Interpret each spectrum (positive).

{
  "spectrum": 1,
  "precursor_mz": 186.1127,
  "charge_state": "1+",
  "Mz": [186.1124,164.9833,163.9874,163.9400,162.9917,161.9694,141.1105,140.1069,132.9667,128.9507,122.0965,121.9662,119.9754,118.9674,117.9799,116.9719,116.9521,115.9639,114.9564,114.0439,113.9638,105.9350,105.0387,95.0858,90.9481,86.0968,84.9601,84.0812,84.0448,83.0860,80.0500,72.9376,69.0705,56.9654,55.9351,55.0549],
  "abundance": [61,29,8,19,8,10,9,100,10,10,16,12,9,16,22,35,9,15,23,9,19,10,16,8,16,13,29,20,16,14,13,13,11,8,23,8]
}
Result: C9H16NO3+; most likely C9H15NO3 as [M+H]+. No structure assigned. Much of the strong signal is not assigned to this ion. tR 140 s.

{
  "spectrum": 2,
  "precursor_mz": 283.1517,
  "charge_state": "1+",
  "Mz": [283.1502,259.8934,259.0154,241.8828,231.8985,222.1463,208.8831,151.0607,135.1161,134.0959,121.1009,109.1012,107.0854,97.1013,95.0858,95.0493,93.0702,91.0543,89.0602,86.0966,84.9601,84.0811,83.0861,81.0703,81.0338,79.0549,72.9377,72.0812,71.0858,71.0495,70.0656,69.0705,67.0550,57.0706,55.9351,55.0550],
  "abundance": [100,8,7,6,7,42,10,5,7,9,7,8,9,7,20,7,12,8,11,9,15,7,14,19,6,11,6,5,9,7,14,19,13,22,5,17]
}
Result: Fragments with one fitting formula: 134.0959 C9H12N+, 121.1009 C9H13+, 109.1012 C8H13+, 107.0854 C8H11+, 97.1013 C7H13+, 95.0858 C7H11+, 93.0702 C7H9+, 91.0543 C7H7+, 89.0602 C4H9O2+, 86.0966 C5H12N+, 84.0811 C5H10N+, 83.0861 C6H11+, 81.0703 C6H9+, 79.0549 C6H7+, 72.0812 C4H10N+, 71.0858 C5H11+, 71.0495 C4H7O+, 70.0656 C4H8N+, 69.0705 C5H9+, 67.0550 C5H7+, 57.0706 C4H9+, 55.0550 C4H7+. tR 140 s.

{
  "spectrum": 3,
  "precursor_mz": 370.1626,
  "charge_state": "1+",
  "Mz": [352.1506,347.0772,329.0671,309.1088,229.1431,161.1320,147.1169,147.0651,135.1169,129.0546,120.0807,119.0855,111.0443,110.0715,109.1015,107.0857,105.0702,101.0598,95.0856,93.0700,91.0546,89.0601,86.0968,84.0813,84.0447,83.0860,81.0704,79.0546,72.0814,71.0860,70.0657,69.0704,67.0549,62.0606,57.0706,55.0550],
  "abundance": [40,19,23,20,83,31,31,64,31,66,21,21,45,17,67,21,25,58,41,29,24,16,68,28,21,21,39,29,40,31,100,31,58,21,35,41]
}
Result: Tentatively the lipid LPE 9:1;O (C14H28NO8P, [M+H]+). A better scan would help confirm this. (p = 0.86). tR 139 s.
Peak formulas, by exact mass: m/z 55.0550 C4H7+; m/z 57.0706 C4H9+; m/z 62.0606 C2H8NO+; m/z 67.0549 C5H7+; m/z 69.0704 C5H9+; m/z 70.0657 C4H8N+; m/z 71.0860 C5H11+; m/z 72.0814 C4H10N+; m/z 79.0546 C6H7+; m/z 81.0704 C6H9+; m/z 83.0860 C6H11+; m/z 84.0447 C4H6NO+; m/z 84.0813 C5H10N+; m/z 86.0968 C5H12N+; m/z 89.0601 C4H9O2+; m/z 91.0546 C7H7+; m/z 93.0700 C7H9+; m/z 95.0856 C7H11+; m/z 101.0598 C5H9O2+; m/z 105.0702 C8H9+; m/z 107.0857 C8H11+; m/z 109.1015 C8H13+; m/z 111.0443 C6H7O2+; m/z 119.0855 C9H11+; m/z 120.0807 C8H10N+; m/z 129.0546 C6H9O3+; m/z 135.1169 C10H15+; m/z 147.0651 C6H11O4+; m/z 147.1169 C11H15+; m/z 161.1320 C12H17+; m/z 229.1431 C12H21O4+; m/z 309.1088 C12H22O7P+ (C2H7NO lost); m/z 352.1506 C14H27NO7P+ (H2O lost)

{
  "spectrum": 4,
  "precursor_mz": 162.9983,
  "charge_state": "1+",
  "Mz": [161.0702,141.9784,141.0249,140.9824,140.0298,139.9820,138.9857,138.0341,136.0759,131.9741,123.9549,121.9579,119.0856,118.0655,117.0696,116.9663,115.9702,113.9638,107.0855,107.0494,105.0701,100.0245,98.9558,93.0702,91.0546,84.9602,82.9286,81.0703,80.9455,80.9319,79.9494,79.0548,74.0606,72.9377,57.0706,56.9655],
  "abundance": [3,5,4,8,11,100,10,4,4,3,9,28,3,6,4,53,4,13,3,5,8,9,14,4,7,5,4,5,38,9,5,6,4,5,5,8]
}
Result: Reads as inorganic or metal-containing ion. (p = 0.80). tR 138 s.

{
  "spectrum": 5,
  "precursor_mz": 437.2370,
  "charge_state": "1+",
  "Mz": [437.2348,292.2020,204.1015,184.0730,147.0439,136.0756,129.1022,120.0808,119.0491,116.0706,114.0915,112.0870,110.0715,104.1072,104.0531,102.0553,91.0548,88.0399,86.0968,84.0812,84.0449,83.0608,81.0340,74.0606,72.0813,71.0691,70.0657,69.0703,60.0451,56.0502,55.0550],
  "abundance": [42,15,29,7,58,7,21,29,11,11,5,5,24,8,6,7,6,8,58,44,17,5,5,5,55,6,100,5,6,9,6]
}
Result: Fragments with one fitting formula: 120.0808 C8H10N+, 116.0706 C5H10NO2+, 112.0870 C5H10N3+, 104.1072 C5H14NO+, 102.0553 C4H8NO2+, 91.0548 C7H7+, 88.0399 C3H6NO2+, 86.0968 C5H12N+, 84.0812 C5H10N+, 84.0449 C4H6NO+, 72.0813 C4H10N+, 70.0657 C4H8N+, 60.0451 C2H6NO+, 56.0502 C3H6N+, 55.0550 C4H7+. tR 137 s.

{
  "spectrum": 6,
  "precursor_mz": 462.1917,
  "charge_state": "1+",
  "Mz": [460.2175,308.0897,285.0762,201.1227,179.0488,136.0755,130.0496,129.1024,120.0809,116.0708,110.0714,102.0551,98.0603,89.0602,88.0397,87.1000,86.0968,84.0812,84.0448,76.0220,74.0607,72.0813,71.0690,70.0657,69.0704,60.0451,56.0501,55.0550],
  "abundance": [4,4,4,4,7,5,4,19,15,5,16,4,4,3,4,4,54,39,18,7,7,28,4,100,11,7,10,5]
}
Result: Tentative composition C19H32N3O8S+. A better scan would help confirm this. (p = 0.55). tR 137 s.
Peak formulas, by exact mass: m/z 55.0550 C4H7+; m/z 56.0501 C3H6N+; m/z 60.0451 C2H6NO+; m/z 69.0704 C5H9+; m/z 70.0657 C4H8N+; m/z 72.0813 C4H10N+; m/z 74.0607 C3H8NO+; m/z 76.0220 C2H6NS+; m/z 84.0448 C4H6NO+; m/z 84.0812 C5H10N+; m/z 86.0968 C5H12N+; m/z 88.0397 C3H6NO2+; m/z 102.0551 C4H8NO2+; m/z 110.0714 C5H8N3+; m/z 116.0708 C5H10NO2+; m/z 120.0809 C8H10N+; m/z 129.1024 C6H13N2O+; m/z 130.0496 C5H8NO3+; m/z 136.0755 C8H10NO+

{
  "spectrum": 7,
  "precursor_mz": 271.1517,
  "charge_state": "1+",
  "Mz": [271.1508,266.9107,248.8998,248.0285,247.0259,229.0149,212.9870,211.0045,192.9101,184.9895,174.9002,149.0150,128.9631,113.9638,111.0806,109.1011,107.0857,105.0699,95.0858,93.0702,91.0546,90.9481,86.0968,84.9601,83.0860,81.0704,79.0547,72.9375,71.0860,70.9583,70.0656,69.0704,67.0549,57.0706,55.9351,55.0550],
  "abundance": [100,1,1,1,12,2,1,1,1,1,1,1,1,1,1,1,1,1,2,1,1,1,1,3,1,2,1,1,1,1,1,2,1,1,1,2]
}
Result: Fragments with one fitting formula: 109.1011 C8H13+, 107.0857 C8H11+, 105.0699 C8H9+, 95.0858 C7H11+, 93.0702 C7H9+, 91.0546 C7H7+, 86.0968 C5H12N+, 83.0860 C6H11+, 81.0704 C6H9+, 79.0547 C6H7+, 71.0860 C5H11+, 70.0656 C4H8N+, 69.0704 C5H9+, 67.0549 C5H7+, 57.0706 C4H9+, 55.0550 C4H7+. tR 139 s.

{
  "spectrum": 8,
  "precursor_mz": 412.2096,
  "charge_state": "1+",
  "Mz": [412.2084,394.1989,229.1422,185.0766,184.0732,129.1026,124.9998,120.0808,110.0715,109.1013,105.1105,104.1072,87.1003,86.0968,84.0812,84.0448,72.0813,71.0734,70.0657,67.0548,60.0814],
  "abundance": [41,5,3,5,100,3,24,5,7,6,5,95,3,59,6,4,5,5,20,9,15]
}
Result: Tentatively the lipid LPC 9:1;O (C17H34NO8P, [M+H]+). (p = 0.75). tR 138 s.
Peak formulas, by exact mass: m/z 60.0814 C3H10N+; m/z 67.0548 C5H7+; m/z 70.0657 C4H8N+; m/z 72.0813 C4H10N+; m/z 84.0812 C5H10N+; m/z 86.0968 C5H12N+; m/z 104.1072 C5H14NO+; m/z 109.1013 C8H13+; m/z 120.0808 C8H10N+; m/z 124.9998 C2H6O4P+; m/z 184.0732 C5H15NO4P+; m/z 394.1989 C17H33NO7P+ (H2O lost); m/z 412.2084 C17H35NO8P+ precursor

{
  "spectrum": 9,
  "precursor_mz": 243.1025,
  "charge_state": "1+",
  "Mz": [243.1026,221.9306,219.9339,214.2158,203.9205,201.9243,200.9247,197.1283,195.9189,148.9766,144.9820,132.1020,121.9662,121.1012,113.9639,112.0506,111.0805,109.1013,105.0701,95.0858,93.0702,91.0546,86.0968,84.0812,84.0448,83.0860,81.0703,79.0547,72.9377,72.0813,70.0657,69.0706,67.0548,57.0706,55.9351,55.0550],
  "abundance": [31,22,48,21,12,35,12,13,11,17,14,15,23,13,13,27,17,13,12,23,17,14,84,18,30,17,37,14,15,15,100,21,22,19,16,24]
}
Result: Fragments with one fitting formula: 121.1012 C9H13+, 112.0506 C4H6N3O+, 105.0701 C8H9+, 95.0858 C7H11+, 93.0702 C7H9+, 91.0546 C7H7+, 86.0968 C5H12N+, 84.0812 C5H10N+, 84.0448 C4H6NO+, 81.0703 C6H9+, 79.0547 C6H7+, 72.0813 C4H10N+, 70.0657 C4H8N+, 69.0706 C5H9+, 67.0548 C5H7+, 57.0706 C4H9+, 55.0550 C4H7+. tR 136 s.

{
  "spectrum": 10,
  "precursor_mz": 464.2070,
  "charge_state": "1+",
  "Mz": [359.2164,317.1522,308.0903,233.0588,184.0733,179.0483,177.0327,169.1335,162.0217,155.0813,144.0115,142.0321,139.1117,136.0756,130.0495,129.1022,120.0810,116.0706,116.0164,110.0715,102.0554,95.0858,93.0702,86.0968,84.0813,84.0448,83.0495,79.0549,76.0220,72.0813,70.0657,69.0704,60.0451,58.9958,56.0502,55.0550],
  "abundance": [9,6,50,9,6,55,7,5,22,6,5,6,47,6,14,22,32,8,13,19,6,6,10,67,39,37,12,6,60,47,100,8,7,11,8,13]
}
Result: [M+H]+ of C19H33N3O8S; probably 4-hydroxynonenal glutathione, CCCCCC(O)C(CC=O)SCC(NC(=O)CCC(N)C(=O)O)C(=O)NCC(=O)O or a near isomer. Class: Carboxylic acids and derivatives. (p = 0.83). tR 140 s.
Peak formulas, by exact mass: m/z 55.0550 C4H7+; m/z 56.0502 C3H6N+; m/z 58.9958 C2H3S+; m/z 60.0451 C2H6NO+; m/z 69.0704 C5H9+; m/z 70.0657 C4H8N+; m/z 72.0813 C4H10N+; m/z 76.0220 C2H6NS+; m/z 79.0549 C6H7+; m/z 83.0495 C5H7O+; m/z 84.0448 C4H6NO+; m/z 84.0813 C5H10N+; m/z 86.0968 C5H12N+; m/z 93.0702 C7H9+; m/z 95.0858 C7H11+; m/z 102.0554 C4H8NO2+; m/z 110.0715 C5H8N3+; m/z 116.0164 C4H6NOS+; m/z 116.0706 C5H10NO2+; m/z 120.0810 C8H10N+; m/z 129.1022 C6H13N2O+; m/z 130.0495 C5H8NO3+; m/z 136.0756 C8H10NO+; m/z 139.1117 C9H15O+; m/z 142.0321 C6H8NOS+; m/z 144.0115 C5H6NO2S+; m/z 155.0813 C7H11N2O2+; m/z 169.1335 C9H17N2O+; m/z 177.0327 C5H9N2O3S+; m/z 179.0483 C5H11N2O3S+; m/z 233.0588 C8H13N2O4S+; m/z 308.0903 C10H18N3O6S+; m/z 359.2164 C17H31N2O6+
Candidates for C19H33N3O8S [M+H]+, with the chance of each: 0.30 GSHNA, CCCCCC1OC(O)CC1SCC(NC(=O)CCC(N)C(=O)O)C(=O)NCC(=O)O; 0.29 4-hydroxynonenal glutathione, CCCCCC(O)C(CC=O)SCC(NC(=O)CCC(N)C(=O)O)C(=O)NCC(=O)O; 0.41 none of these

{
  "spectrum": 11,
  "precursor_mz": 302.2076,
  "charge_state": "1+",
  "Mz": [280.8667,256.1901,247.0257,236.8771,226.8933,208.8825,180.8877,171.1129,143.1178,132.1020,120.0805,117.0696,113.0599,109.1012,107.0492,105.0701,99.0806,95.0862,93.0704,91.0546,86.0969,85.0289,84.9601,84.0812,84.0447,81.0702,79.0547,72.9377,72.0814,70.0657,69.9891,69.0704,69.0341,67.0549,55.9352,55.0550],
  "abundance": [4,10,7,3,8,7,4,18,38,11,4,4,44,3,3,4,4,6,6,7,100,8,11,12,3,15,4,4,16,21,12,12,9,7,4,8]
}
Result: C14H28N3O4+; most likely C14H27N3O4 as [M+H]+. No structure assigned. A better scan would help confirm this. (p = 0.89). tR 138 s.
Peak formulas, by exact mass: m/z 55.0550 C4H7+; m/z 67.0549 C5H7+; m/z 69.0341 C4H5O+; m/z 69.0704 C5H9+; m/z 70.0657 C4H8N+; m/z 72.0814 C4H10N+; m/z 81.0702 C6H9+; m/z 84.0812 C5H10N+; m/z 85.0289 C4H5O2+; m/z 86.0969 C5H12N+; m/z 91.0546 C7H7+; m/z 93.0704 C7H9+; m/z 95.0862 C7H11+; m/z 105.0701 C8H9+; m/z 113.0599 C6H9O2+; m/z 132.1020 C6H14NO2+; m/z 143.1178 C7H15N2O+; m/z 171.1129 C8H15N2O2+

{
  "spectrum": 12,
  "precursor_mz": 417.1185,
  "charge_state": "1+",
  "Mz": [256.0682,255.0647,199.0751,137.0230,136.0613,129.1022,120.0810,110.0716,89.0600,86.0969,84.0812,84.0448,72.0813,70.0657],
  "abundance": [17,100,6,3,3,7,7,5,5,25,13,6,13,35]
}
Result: Mass differences fit C6H10O5 to 255.0647. Fragments with one fitting formula: 120.0810 C8H10N+, 89.0600 C4H9O2+, 86.0969 C5H12N+, 84.0812 C5H10N+, 84.0448 C4H6NO+, 72.0813 C4H10N+, 70.0657 C4H8N+. tR 136 s.

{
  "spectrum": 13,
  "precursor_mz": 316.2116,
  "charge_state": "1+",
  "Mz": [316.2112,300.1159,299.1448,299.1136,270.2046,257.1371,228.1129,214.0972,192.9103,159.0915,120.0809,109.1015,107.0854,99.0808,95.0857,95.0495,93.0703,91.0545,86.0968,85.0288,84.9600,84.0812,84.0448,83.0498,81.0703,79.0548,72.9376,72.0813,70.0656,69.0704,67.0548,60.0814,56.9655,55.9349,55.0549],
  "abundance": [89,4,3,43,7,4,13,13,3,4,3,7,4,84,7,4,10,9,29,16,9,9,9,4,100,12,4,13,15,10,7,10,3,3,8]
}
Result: C16H30NO5+; most likely C16H29NO5 as [M+H]+. No structure assigned. A better scan would help confirm this. (p = 0.81). tR 140 s.
Peak formulas, by exact mass: m/z 55.0549 C4H7+; m/z 60.0814 C3H10N+; m/z 67.0548 C5H7+; m/z 69.0704 C5H9+; m/z 70.0656 C4H8N+; m/z 72.0813 C4H10N+; m/z 79.0548 C6H7+; m/z 81.0703 C6H9+; m/z 84.0448 C4H6NO+; m/z 84.0812 C5H10N+; m/z 85.0288 C4H5O2+; m/z 86.0968 C5H12N+; m/z 91.0545 C7H7+; m/z 93.0703 C7H9+; m/z 95.0857 C7H11+; m/z 99.0808 C6H11O+; m/z 109.1015 C8H13+; m/z 316.2112 C16H30NO5+ precursor

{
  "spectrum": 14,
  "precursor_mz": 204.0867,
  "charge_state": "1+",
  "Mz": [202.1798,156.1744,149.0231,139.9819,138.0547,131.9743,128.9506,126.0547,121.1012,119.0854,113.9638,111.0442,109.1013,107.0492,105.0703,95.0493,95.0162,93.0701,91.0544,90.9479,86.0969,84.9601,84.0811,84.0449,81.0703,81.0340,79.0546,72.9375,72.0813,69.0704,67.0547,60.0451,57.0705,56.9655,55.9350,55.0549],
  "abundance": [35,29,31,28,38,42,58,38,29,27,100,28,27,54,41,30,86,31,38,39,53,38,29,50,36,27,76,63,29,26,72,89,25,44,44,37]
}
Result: Tentative composition C8H14NO5+. tR 138 s.

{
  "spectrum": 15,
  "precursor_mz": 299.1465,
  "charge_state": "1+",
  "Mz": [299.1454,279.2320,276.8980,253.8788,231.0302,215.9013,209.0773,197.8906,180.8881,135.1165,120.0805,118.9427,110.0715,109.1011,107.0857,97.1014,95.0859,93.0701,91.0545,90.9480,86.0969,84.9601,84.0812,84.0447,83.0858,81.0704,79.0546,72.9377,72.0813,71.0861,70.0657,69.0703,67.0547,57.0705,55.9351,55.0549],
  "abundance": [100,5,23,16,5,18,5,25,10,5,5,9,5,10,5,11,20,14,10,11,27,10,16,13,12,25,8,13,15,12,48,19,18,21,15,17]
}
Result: Fragments with one fitting formula: 135.1165 C10H15+, 120.0805 C8H10N+, 109.1011 C8H13+, 107.0857 C8H11+, 97.1014 C7H13+, 95.0859 C7H11+, 93.0701 C7H9+, 91.0545 C7H7+, 86.0969 C5H12N+, 84.0812 C5H10N+, 84.0447 C4H6NO+, 83.0858 C6H11+, 81.0704 C6H9+, 79.0546 C6H7+, 72.0813 C4H10N+, 71.0861 C5H11+, 70.0657 C4H8N+, 69.0703 C5H9+, 67.0547 C5H7+, 57.0705 C4H9+, 55.0549 C4H7+. tR 137 s.

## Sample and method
MS platform: Q Exactive Plus
Preparation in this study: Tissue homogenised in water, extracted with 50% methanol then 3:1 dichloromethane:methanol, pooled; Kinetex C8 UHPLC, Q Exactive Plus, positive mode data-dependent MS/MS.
Run type: pooled QC
Method: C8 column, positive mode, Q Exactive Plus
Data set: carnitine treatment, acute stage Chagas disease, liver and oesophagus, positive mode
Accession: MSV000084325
